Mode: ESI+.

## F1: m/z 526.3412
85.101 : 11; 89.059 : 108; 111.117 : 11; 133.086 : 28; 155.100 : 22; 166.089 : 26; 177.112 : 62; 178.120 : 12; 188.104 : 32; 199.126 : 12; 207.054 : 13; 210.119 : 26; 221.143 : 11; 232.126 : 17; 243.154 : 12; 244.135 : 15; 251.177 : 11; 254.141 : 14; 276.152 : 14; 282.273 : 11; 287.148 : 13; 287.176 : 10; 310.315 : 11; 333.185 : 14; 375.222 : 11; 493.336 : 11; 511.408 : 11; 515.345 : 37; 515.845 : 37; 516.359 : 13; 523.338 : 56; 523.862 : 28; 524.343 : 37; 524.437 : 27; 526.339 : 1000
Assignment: Low-mass fragments fit 133.086 C6H13O3+, 111.117 C8H15+, 89.059 C4H9O2+, 85.101 C6H13+. No formula scored well. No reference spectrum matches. It comes off at 6.9 min.
